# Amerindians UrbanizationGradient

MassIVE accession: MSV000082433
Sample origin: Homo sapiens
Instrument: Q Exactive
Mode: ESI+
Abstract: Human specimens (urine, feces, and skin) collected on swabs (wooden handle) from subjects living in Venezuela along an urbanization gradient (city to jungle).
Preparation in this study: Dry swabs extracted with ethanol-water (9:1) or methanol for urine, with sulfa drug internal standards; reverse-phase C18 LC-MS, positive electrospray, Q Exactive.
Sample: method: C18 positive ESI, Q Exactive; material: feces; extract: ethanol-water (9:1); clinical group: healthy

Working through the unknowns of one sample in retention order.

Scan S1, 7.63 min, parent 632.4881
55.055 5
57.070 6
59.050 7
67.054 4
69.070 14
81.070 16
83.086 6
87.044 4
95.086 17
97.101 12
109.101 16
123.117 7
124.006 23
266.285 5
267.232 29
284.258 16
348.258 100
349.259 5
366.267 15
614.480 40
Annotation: C35H70NO6S+; most likely C35H69NO6S as [M+H]+. No structure assigned. Class: Fatty Acyls. Estimated probability 0.86.
Fragment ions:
  614.480 C35H68NO5S+ (loss of H2O)
  366.267 C18H40NO4S+
  348.258 C18H38NO3S+
  284.258 C17H34NO2+
  267.232 C17H31O2+
  266.285 C18H36N+
  124.006 C2H6NO3S+
  123.117 C9H15+
  109.101 C8H13+
  97.101 C7H13+
  95.086 C7H11+
  87.044 C4H7O2+
  83.086 C6H11+
  81.070 C6H9+
  69.070 C5H9+
  67.054 C5H7+
  59.050 C3H7O+
  57.070 C4H9+
  55.055 C4H7+
Structure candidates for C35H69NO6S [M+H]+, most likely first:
  CC(C)CCCCCCCCCCCCC(O)C(CS(=O)(=O)O)NC(=O)CC(=O)CCCCCCCCCCCC(C)C (in silico), p=9%
  CCCCCCCC=CCCCCCCC(O)C(=O)NC(CS(=O)(=O)O)C(O)CCCCCCCCCCCCCCC (in silico), p=3%
  none of these, p=88%

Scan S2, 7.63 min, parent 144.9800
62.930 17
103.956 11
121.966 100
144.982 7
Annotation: Likely inorganic or metal-containing ion. This scan alone may not settle the call. Estimated probability 0.77.

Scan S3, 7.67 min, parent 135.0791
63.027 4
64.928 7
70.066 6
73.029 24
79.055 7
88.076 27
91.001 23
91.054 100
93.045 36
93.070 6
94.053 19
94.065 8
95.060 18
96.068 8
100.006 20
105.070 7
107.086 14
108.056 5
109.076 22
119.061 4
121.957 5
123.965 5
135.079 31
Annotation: Fragments with one fitting formula: 107.086 C8H11+, 105.070 C8H9+, 95.060 C5H7N2+, 94.065 C6H8N+, 93.070 C7H9+, 93.045 C5H5N2+, 91.054 C7H7+, 79.055 C6H7+. Possible markers: 91.054 (benzyl or tropylium). Formula: undetermined. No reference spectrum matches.
